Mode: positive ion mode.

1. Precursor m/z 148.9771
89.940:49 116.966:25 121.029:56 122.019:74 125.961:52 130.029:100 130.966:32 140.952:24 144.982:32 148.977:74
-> Likely inorganic or metal-containing ion. A better scan would help confirm this. It comes off at 4.2 min.

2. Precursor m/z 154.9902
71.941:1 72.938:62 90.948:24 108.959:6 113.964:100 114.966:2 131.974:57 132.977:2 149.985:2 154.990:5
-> Likely inorganic or metal-containing ion. It comes off at 4.3 min.

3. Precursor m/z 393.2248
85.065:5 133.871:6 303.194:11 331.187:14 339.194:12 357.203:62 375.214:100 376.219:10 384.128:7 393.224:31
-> [M+Na]+ of C20H34O6; best candidate, uncertain: TXB2, CCCCCC(O)C=CC1OC(O)CC(O)C1CC=CCCCC(=O)O. Likely class: Fatty Acyls. It comes off at 4.3 min.
Chance of each structure for C20H34O6 [M+Na]+: TXB2, CCCCCC(O)C=CC1OC(O)CC(O)C1CC=CCCCC(=O)O 53% | 6-keto-PGF1a, CCCCCC(O)C=CC1C(O)CC(O)C1CC(=O)CCCCC(=O)O 8% | something else 39%
Peak assignments: 85.065: C5H9O+ | 303.194: C17H28NaO3+ (loss of C3H6O3) | 375.214: C20H32NaO5+ (loss of H2O) | 393.224: C20H34NaO6+ precursor

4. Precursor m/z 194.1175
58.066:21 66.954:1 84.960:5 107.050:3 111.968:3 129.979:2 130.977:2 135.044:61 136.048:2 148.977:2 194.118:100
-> [M]+ of C11H16NO2; best candidate, uncertain: (4-carboxyphenyl)methyl-trimethylazanium, C[N+](C)(C)Cc1ccc(C(=O)O)cc1. It comes off at 4.3 min.
Chance of each structure for C11H16NO2 [M]+: (4-carboxyphenyl)methyl-trimethylazanium, C[N+](C)(C)Cc1ccc(C(=O)O)cc1 58% | (3-carboxyphenyl)methyl-trimethylazanium, C[N+](C)(C)Cc1cccc(C(=O)O)c1 6% | something else 36%
Peak assignments: 58.066: C3H8N+ (loss of C8H8O2) | 107.050: C7H7O+ (loss of C4H9NO) | 135.044: C8H7O2+ (loss of C3H9N) | 194.118: C11H16NO2+ precursor

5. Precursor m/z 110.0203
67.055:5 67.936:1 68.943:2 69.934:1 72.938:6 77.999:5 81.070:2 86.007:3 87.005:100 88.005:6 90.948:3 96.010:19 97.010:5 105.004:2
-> Probably not a sample metabolite as such: magnesium adduct ion, MgC2H4N3O+. A better scan would help confirm this. It comes off at 4.3 min.

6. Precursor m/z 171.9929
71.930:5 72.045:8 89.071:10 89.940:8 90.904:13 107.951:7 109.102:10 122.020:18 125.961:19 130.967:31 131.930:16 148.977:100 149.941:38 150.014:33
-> Likely inorganic or metal-containing ion. It comes off at 4.5 min.

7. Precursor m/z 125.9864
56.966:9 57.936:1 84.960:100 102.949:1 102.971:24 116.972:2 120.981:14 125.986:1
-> Probably not a sample metabolite as such: calcium adduct ion, CaC3H4NO2+. It comes off at 4.3 min.

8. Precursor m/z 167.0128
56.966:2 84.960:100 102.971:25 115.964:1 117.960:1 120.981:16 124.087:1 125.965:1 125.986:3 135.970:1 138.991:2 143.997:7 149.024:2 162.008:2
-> Likely inorganic or metal-containing ion. It comes off at 4.5 min.

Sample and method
Organism: Rattus norvegicus
Mass spectrometer: Q Exactive
Preparation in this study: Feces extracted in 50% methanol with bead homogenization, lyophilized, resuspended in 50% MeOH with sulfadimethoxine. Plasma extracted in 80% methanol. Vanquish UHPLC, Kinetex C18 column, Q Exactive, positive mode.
Run details: time: time point 4; strain: Sprague Dawley; extract: methanol-water methanol-water (4:1); method: C18 reverse phase, positive mode, Q Exactive; latitude and longitude as deposited: 42.06 N, 87.67 W; treatment: control diet; material: blood plasma; sleep: sleep deprivation
Study: ONR Primary - Stool and Plasma
